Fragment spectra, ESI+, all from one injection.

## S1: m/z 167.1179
151.123;20, 151.087;22 (C8H11N2O+ (loss of CH4)), 151.075;14, 145.924;23, 141.103;13 (C7H13N2O+ (loss of C2H2)), 127.058;12, 123.081;35 (C8H11O+ (loss of CH4N2)), 123.044;11, 113.024;21, 113.000;17, 111.044;11, 109.903;15, 109.065;29 (C7H9O+ (loss of C2H6N2)), 107.086;12 (C8H11+ (loss of CH4N2O)), 105.070;17 (C8H9+ (loss of CH6N2O)), 98.061;35 (C5H8NO+ (loss of C4H7N)), 95.086;29 (C7H11+ (loss of C2H4N2O)), 95.061;20 (C5H7N2+ (loss of C4H8O)), 81.071;12 (C6H9+ (loss of C3H6N2O)), 79.055;15 (C6H7+ (loss of C3H8N2O)), 72.082;10 (C4H10N+ (loss of C5H5NO)), 70.066;100 (C4H8N+ (loss of C5H7NO))
Identity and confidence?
Best ion formula, uncertain: C9H15N2O+. Observed at 4.7 min.

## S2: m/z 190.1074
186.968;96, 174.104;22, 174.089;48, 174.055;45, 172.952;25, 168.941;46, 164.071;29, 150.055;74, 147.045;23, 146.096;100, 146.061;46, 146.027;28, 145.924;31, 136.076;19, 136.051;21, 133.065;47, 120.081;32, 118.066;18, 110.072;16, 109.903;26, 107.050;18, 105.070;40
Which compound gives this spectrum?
Best ion formula, uncertain: C8H16NO4+. A better scan would help confirm this. Much of the strong signal is not assigned to this ion. Observed at 4.6 min.

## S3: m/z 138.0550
138.055;100 (precursor), 126.055;16, 121.065;21, 120.045;34 (C7H6NO+ (loss of H2O)), 110.097;4, 110.060;45 (C6H8NO+ (loss of CO)), 109.053;17 (C6H7NO+•), 105.045;2, 103.055;4, 96.081;3, 96.045;14 (C5H6NO+ (loss of C2H2O)), 95.086;52, 95.050;31 (C6H7O+ (loss of HNCO)), 94.066;10 (C6H8N+ (loss of CO2)), 93.070;35, 92.050;7 (C6H6N+ (loss of CH2O2)), 91.055;11, 83.050;24 (C5H7O+ (loss of C2HNO)), 82.066;36 (C5H8N+ (loss of C2O2)), 81.034;4 (C5H5O+ (loss of C2H3NO)), 80.050;6 (C5H6N+ (loss of C2H2O2)), 70.066;9
What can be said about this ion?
Ion formula C7H8NO2+; adduct and structure open. Observed at 4.7 min.

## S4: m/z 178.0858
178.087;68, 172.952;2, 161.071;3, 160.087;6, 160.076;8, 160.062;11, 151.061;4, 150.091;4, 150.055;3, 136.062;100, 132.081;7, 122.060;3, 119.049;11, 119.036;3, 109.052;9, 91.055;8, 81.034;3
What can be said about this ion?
Best ion formula, uncertain: C10H12NO2+. Observed at 4.6 min.

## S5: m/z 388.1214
388.121;100 (precursor), 226.069;33 (C8H13NNaO5+), 185.042;4 (C6H10NaO5+), 182.079;59 (C7H13NNaO3+), 179.082;7, 178.876;2, 165.087;3, 164.068;24 (C7H11NNaO2+), 111.856;2, 85.943;2, 84.082;2, 70.066;3 (C4H8N+)
What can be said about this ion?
C14H23NNaO10+; most likely C14H23NO10 as [M+Na]+. No structure assigned. Observed at 4.7 min.

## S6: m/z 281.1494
281.149;8 (precursor), 235.144;3, 221.063;3, 182.081;17 (C9H12NO3+ (loss of C5H9NO)), 165.055;7 (C9H9O3+), 164.082;6, 136.076;74 (C8H10NO+), 123.079;2, 121.065;2, 119.049;8 (C8H7O+), 91.055;6 (C7H7+), 84.081;2, 72.082;100 (C4H10N+)
Identity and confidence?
[M+H]+ of C14H20N2O4; probably Val-Tyr, CC(C)C(N)C(=O)NC(Cc1ccc(O)cc1)C(=O)O or a near isomer. Observed at 4.6 min.
Candidates for C14H20N2O4 [M+H]+, with the chance of each: Val-Tyr, CC(C)C(N)C(=O)NC(Cc1ccc(O)cc1)C(=O)O, p=0.86 | other, p=0.14

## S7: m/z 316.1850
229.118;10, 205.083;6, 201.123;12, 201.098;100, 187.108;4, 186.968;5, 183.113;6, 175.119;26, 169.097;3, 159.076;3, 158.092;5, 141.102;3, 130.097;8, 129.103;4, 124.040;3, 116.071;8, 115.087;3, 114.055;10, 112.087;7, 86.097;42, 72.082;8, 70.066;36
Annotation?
Low-mass fragments fit 130.097 C5H12N3O+, 116.071 C5H10NO2+, 114.055 C5H8NO2+, 112.087 C5H10N3+, 86.097 C5H12N+. No formula scored well. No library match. Observed at 4.5 min.

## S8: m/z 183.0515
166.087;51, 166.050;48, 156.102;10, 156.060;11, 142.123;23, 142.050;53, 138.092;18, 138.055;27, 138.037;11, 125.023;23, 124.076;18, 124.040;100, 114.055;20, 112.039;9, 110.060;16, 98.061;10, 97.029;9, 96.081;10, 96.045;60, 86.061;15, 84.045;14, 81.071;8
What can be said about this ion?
Best ion formula, uncertain: C6H7N4O3+. A better scan would help confirm this. Observed at 4.7 min.

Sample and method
Mass spectrometer: Q Exactive
Study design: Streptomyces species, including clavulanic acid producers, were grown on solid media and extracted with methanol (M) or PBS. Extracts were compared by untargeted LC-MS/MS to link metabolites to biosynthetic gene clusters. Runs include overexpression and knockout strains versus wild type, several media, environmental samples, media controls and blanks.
Extract: methanol
Medium: MYM
Run type: medium control
Project: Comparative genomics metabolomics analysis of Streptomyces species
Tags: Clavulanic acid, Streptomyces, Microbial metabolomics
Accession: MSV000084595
